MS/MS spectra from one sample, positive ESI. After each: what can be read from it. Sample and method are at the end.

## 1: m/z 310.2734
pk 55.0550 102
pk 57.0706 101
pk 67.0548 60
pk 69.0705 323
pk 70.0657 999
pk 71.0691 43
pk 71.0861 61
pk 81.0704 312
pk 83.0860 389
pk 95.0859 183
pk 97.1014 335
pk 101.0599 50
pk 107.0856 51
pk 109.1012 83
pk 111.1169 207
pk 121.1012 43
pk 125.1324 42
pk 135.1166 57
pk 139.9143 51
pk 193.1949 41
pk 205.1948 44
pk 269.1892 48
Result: Low-mass fragments fit 135.1166 C10H15+, 111.1169 C8H15+, 109.1012 C8H13+, 107.0856 C8H11+, 97.1014 C7H13+, 95.0859 C7H11+. No confident formula. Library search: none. tR 3712 s.

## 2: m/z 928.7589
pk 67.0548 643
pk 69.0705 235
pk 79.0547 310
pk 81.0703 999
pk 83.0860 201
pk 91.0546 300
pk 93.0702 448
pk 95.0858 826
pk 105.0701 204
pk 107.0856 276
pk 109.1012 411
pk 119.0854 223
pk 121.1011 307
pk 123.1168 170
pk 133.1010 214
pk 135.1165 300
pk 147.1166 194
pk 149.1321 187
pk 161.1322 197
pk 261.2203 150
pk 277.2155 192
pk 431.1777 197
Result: Low-mass fragments fit 161.1322 C12H17+, 149.1321 C11H17+, 147.1166 C11H15+, 135.1165 C10H15+, 133.1010 C10H13+, 123.1168 C9H15+, 119.0854 C9H11+, 109.1012 C8H13+, 107.0856 C8H11+, 105.0701 C8H9+, 95.0858 C7H11+, 93.0702 C7H9+, 91.0546 C7H7+. Commonly read as 91.0546 (benzyl or tropylium), though other structures fit. No confident formula. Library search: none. tR 3702 s.

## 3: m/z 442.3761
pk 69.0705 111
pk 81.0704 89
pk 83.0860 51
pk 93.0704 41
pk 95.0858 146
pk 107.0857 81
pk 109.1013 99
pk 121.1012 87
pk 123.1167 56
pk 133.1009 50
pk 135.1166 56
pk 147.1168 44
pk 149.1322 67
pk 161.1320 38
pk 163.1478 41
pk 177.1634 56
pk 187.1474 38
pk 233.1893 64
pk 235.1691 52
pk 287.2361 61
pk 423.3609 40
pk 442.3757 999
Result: Low-mass fragments fit 163.1478 C12H19+, 161.1320 C12H17+, 149.1322 C11H17+, 147.1168 C11H15+, 135.1166 C10H15+, 133.1009 C10H13+, 123.1167 C9H15+, 109.1013 C8H13+, 107.0857 C8H11+, 95.0858 C7H11+. No confident formula. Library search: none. tR 3708 s.

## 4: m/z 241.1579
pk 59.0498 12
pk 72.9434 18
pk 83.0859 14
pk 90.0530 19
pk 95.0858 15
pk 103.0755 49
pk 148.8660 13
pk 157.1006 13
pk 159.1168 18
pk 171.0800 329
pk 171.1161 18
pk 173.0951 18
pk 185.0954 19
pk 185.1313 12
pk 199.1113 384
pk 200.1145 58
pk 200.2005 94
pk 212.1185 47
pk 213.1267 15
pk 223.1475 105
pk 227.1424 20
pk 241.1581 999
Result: Low-mass fragments fit 171.0800 C12H11O+. No confident formula. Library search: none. tR 3671 s.

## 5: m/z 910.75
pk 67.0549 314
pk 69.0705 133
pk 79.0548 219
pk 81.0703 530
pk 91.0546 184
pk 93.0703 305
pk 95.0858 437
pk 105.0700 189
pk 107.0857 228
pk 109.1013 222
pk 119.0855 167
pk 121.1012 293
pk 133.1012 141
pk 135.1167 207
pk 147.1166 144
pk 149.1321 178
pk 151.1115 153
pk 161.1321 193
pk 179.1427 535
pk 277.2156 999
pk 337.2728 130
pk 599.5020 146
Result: Low-mass fragments fit 161.1321 C12H17+, 151.1115 C10H15O+, 149.1321 C11H17+, 147.1166 C11H15+, 135.1167 C10H15+, 133.1012 C10H13+, 119.0855 C9H11+, 109.1013 C8H13+, 107.0857 C8H11+, 105.0700 C8H9+, 95.0858 C7H11+, 91.0546 C7H7+. Commonly read as 91.0546 (benzyl or tropylium), though other structures fit. No confident formula. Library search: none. tR 3684 s.

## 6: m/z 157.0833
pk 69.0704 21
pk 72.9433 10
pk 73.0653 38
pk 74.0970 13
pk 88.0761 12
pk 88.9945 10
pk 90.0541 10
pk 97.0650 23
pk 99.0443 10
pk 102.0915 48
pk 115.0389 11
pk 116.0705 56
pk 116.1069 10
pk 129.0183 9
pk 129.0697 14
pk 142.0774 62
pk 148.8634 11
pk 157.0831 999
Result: Low-mass fragments fit 116.0705 C5H10NO2+, 99.0443 C5H7O2+. No confident formula. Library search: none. tR 3682 s.

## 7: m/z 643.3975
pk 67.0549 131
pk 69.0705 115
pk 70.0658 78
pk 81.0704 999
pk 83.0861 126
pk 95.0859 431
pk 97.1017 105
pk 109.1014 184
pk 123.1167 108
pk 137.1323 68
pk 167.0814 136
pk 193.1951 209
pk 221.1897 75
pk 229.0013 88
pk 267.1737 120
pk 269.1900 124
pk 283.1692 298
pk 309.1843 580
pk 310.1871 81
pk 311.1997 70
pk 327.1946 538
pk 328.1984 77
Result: Low-mass fragments fit 167.0814 C8H11N2O2+, 137.1323 C10H17+, 123.1167 C9H15+, 109.1014 C8H13+. No confident formula. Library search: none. tR 3684 s.

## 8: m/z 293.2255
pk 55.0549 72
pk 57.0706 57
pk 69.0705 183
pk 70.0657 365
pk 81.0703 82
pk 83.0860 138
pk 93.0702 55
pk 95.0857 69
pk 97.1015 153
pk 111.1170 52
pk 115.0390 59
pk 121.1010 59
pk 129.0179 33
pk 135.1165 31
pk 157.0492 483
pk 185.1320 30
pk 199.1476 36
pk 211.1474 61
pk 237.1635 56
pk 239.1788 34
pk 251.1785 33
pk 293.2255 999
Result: Low-mass fragments fit 135.1165 C10H15+, 111.1170 C8H15+, 97.1015 C7H13+, 95.0857 C7H11+, 93.0702 C7H9+, 81.0703 C6H9+. No confident formula. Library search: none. tR 3672 s.

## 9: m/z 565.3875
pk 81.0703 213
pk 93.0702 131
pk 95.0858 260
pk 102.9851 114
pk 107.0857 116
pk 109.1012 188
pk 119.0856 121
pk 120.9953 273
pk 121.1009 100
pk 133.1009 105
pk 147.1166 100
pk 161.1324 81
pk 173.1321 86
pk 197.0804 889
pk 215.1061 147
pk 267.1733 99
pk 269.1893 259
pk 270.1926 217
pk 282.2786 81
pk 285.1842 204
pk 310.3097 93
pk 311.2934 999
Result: Low-mass fragments fit 173.1321 C13H17+, 161.1324 C12H17+, 147.1166 C11H15+, 133.1009 C10H13+, 119.0856 C9H11+, 109.1012 C8H13+, 107.0857 C8H11+, 95.0858 C7H11+, 93.0702 C7H9+. No confident formula. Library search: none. tR 3687 s.

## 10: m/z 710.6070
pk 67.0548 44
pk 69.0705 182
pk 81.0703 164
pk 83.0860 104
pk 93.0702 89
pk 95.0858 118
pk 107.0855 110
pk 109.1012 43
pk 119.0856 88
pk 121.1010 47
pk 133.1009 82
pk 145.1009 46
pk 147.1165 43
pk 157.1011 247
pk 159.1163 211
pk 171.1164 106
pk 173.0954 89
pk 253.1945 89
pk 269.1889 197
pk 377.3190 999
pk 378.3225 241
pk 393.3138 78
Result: Low-mass fragments fit 171.1164 C13H15+, 159.1163 C12H15+, 157.1011 C12H13+, 133.1009 C10H13+, 119.0856 C9H11+, 107.0855 C8H11+, 95.0858 C7H11+, 93.0702 C7H9+, 81.0703 C6H9+. No confident formula. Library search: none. tR 3697 s.

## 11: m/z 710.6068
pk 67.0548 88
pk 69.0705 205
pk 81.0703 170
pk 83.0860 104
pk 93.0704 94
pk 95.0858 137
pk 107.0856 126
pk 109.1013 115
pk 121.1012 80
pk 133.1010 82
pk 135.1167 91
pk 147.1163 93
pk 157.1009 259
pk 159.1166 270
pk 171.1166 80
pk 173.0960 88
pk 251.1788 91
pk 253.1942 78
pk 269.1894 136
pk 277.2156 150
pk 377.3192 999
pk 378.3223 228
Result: Low-mass fragments fit 171.1166 C13H15+, 159.1166 C12H15+, 157.1009 C12H13+, 147.1163 C11H15+, 135.1167 C10H15+, 133.1010 C10H13+, 109.1013 C8H13+, 107.0856 C8H11+, 95.0858 C7H11+. No confident formula. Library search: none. tR 3676 s.

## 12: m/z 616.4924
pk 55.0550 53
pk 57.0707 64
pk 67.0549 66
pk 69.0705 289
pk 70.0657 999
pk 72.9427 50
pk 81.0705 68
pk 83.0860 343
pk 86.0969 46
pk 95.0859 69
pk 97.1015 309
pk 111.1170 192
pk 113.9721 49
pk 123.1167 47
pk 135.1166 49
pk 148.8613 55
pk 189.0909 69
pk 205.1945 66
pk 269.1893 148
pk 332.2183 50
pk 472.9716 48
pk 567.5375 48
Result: Low-mass fragments fit 111.1170 C8H15+, 97.1015 C7H13+, 95.0859 C7H11+. No confident formula. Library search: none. tR 3694 s.

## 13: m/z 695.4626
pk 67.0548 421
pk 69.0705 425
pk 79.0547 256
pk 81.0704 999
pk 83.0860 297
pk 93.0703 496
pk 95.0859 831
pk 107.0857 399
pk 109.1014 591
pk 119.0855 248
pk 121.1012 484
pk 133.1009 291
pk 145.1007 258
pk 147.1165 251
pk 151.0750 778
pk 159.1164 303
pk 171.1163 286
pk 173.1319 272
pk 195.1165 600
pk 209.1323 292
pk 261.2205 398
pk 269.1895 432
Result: Low-mass fragments fit 173.1319 C13H17+, 171.1163 C13H15+, 159.1164 C12H15+, 147.1165 C11H15+, 145.1007 C11H13+, 133.1009 C10H13+, 119.0855 C9H11+, 109.1014 C8H13+, 107.0857 C8H11+, 95.0859 C7H11+, 93.0703 C7H9+. No confident formula. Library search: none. tR 3680 s.

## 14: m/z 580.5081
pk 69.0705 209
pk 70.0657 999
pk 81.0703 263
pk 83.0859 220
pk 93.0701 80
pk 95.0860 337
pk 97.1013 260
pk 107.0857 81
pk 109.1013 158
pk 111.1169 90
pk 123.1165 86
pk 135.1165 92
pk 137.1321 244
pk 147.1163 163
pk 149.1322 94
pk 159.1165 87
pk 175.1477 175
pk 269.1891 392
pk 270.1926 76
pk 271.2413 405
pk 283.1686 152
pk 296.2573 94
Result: Low-mass fragments fit 159.1165 C12H15+, 149.1322 C11H17+, 147.1163 C11H15+, 137.1321 C10H17+, 135.1165 C10H15+, 123.1165 C9H15+, 111.1169 C8H15+, 109.1013 C8H13+, 107.0857 C8H11+, 97.1013 C7H13+, 93.0701 C7H9+, 83.0859 C6H11+. No confident formula. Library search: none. tR 3695 s.

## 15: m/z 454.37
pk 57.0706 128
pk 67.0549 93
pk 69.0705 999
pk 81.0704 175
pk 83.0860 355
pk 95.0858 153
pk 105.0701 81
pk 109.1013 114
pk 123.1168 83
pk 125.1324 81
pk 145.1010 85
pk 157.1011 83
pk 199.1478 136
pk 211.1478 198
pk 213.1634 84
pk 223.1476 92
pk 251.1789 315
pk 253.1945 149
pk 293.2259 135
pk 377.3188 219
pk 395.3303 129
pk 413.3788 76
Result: Low-mass fragments fit 157.1011 C12H13+, 145.1010 C11H13+, 125.1324 C9H17+, 123.1168 C9H15+, 109.1013 C8H13+, 105.0701 C8H9+, 95.0858 C7H11+. No confident formula. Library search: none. tR 3670 s.

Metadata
Species: Aspergillus wentii
MS platform: Q Exactive
Study design: Fungal artificial chromosome mass spectrometry (FAC-MS) study in which Aspergillus species extracts are used to detect metabolites from heterologously expressed biosynthetic gene clusters. Runs cover A. aculeatus, A. terreus and A. wentii, four each.
Title: FAC-MS A terreus
Keywords: FAC-MS
